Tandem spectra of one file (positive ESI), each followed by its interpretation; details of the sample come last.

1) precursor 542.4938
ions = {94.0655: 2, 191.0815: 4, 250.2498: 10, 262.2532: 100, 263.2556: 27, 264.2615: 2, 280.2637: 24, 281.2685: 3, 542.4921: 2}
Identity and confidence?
Tentatively the lipid Cer 36:4;O2 (C36H65NO3, [M+H-H2O]+). Estimated probability 0.61. Eluted at 635 s.
Peak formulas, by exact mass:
  542.4921: precursor
  280.2637: C18H34NO+
  262.2532: C18H32N+

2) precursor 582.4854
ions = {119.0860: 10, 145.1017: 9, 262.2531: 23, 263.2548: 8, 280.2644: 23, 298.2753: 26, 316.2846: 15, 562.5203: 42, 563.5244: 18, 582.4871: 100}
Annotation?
Ion formula C36H65NNaO3+; adduct and structure open. This ion alone may not settle the call. Estimated probability 0.96. Eluted at 641 s.
Peak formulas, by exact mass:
  582.4871: precursor
  316.2846: C18H38NO3+
  298.2753: C18H36NO2+
  280.2644: C18H34NO+
  262.2531: C18H32N+
  145.1017: C11H13+
  119.0860: C9H11+

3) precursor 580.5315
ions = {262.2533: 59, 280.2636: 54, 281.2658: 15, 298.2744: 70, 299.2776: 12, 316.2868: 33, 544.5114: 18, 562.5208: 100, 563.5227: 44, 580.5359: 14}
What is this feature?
Tentatively the lipid Cer 36:2;O3 (C36H69NO4, [M+H]+). Estimated probability 0.51. Eluted at 642 s.
Peak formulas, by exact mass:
  562.5208: C36H68NO3+
  544.5114: C36H66NO2+
  298.2744: C18H36NO2+
  280.2636: C18H34NO+
  262.2533: C18H32N+

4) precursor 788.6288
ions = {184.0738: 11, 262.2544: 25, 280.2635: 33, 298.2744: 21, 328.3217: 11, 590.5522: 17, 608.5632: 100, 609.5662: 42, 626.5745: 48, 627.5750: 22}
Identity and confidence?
Tentatively the lipid HexCer 38:1;O4 (C44H85NO10, [M+H]+). Estimated probability 0.63. Eluted at 643 s.
Peak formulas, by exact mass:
  626.5745: C38H76NO5+
  608.5632: C38H74NO4+
  590.5522: C38H72NO3+
  328.3217: C20H42NO2+
  298.2744: C18H36NO2+
  280.2635: C18H34NO+
  262.2544: C18H32N+
  184.0738: C12H10NO+

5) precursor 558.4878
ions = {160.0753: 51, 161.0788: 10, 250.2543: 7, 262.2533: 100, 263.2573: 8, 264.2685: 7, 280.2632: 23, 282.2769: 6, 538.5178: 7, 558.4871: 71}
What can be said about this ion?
Ion C36H64NO3+, likely [M+H]+ of C36H63NO3; structure open. Class: Fatty Acyls. Estimated probability 0.83. Eluted at 659 s.
Peak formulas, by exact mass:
  558.4871: precursor
  282.2769: C18H36NO+
  280.2632: C18H34NO+
  264.2685: C18H34N+
  262.2533: C18H32N+
  250.2543: C17H32N+
  160.0753: C10H10NO+

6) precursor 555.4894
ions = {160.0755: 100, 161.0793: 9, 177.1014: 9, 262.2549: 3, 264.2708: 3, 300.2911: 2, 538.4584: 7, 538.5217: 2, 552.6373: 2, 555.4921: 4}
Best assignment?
[M+H]+ of C36H62N2O2; probably N-[2-(5-hydroxy-1H-indol-3-yl)ethyl]hexacosanamide, CCCCCCCCCCCCCCCCCCCCCCCCCC(=O)NCCc1c[nH]c2ccc(O)cc12 or a near isomer. Class: Indoles and derivatives. Estimated probability 0.72. Eluted at 660 s.
Structure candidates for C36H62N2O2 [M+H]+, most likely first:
  N-[2-(5-hydroxy-1H-indol-3-yl)ethyl]hexacosanamide, CCCCCCCCCCCCCCCCCCCCCCCCCC(=O)NCCc1c[nH]c2ccc(O)cc12 (72%)
  none of these (28%)
Peak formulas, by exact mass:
  555.4921: precursor
  538.4584: C36H60NO2+
  177.1014: C10H13N2O+
  160.0755: C10H10NO+

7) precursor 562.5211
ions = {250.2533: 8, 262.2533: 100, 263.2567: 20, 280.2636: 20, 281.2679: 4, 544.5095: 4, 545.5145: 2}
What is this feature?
Likely the lipid Cer 36:3;O2 (C36H67NO3, [M+H]+). Estimated probability 0.78. Eluted at 664 s.
Peak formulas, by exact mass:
  280.2636: C18H34NO+
  262.2533: C18H32N+
  250.2533: C17H32N+

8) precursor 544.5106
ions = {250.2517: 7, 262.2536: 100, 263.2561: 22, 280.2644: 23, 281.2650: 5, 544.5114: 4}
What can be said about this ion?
Tentatively the lipid Cer 36:3;O2 (C36H67NO3, [M+H-H2O]+). Estimated probability 0.60. Eluted at 664 s.
Peak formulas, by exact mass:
  544.5114: precursor
  280.2644: C18H34NO+
  262.2536: C18H32N+
  250.2517: C17H32N+

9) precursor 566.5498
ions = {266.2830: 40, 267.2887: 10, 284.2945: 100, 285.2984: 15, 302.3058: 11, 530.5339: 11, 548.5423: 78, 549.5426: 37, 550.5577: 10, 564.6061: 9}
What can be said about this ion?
Tentatively the lipid Cer 36:1;O2 (C36H71NO3, [M+H]+). Estimated probability 0.56. Eluted at 701 s.
Peak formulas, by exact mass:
  548.5423: C36H70NO2+
  302.3058: C18H40NO2+
  284.2945: C18H38NO+
  266.2830: C18H36N+

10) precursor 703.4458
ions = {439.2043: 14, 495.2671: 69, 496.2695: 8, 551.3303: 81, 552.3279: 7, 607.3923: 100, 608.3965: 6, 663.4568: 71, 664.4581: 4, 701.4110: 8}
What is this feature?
Tentative composition C42H65NaO5P+. Estimated probability 0.87. Eluted at 707 s.
Peak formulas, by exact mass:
  663.4568: C42H64O4P+
  551.3303: C34H48O4P+
  495.2671: C30H40O4P+
  439.2043: C26H32O4P+

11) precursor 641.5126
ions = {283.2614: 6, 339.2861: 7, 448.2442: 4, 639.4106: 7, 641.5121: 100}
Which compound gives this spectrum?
Tentative composition C41H69O5+. Estimated probability 0.55. Eluted at 725 s.
Peak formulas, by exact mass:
  641.5121: precursor
  339.2861: C21H39O3+
  283.2614: C18H35O2+

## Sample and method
Source given for the study: food metagenome
Acquired on: maXis
Preparation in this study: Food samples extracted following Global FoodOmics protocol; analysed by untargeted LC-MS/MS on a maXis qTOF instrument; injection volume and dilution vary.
This injection: method: dilution 5x; material: buckwheat uncooked
Dataset: GFOP - subsets - Qemistree
Keywords: food, global foodomics
MassIVE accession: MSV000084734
